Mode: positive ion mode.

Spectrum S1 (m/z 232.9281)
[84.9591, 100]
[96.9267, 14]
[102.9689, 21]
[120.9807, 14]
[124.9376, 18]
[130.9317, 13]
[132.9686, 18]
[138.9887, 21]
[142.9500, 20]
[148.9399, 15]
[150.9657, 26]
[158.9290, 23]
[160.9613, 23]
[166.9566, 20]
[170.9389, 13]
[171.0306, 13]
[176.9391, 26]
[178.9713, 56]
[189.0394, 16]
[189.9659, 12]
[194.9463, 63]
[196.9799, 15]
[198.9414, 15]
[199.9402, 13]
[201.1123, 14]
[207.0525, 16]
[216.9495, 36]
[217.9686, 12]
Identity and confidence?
Likely inorganic or metal-containing ion. (p = 0.65). Observed at 0.4 min.

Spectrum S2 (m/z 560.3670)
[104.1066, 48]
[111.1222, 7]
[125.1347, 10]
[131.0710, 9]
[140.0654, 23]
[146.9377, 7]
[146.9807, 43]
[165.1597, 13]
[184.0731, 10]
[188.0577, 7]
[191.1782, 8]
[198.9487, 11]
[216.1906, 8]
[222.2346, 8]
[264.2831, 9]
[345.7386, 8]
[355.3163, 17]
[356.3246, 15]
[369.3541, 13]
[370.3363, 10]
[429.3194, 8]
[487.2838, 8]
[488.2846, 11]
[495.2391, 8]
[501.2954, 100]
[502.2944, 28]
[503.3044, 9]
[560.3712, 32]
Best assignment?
A weak lead: LPC 19:0, C27H56NO7P, [M+Na]+. (p = 0.64). Observed at 4.5 min.
Peak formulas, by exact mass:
  560.3712: C27H56NNaO7P+ precursor
  501.2954: C24H47NaO7P+ (C3H9N lost)
  191.1782: C14H23+
  146.9807: C2H5NaO4P+
  104.1066: C5H14NO+

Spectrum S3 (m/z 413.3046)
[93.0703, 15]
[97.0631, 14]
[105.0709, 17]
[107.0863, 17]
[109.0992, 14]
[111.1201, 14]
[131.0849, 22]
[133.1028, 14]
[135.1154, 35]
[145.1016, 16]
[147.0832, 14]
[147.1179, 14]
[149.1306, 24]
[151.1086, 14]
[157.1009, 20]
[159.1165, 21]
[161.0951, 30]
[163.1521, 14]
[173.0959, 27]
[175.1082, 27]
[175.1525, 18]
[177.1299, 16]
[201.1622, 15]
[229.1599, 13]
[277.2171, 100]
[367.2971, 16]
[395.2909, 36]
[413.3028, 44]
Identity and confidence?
The ion is C27H41O3+. Observed at 5.0 min.

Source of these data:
Species: Mus musculus
Instrument: impact
Sample: genotype: ApoE knockout; material: feces
Study: ApoE-Knockout Mice Hypoxia Antibiotics
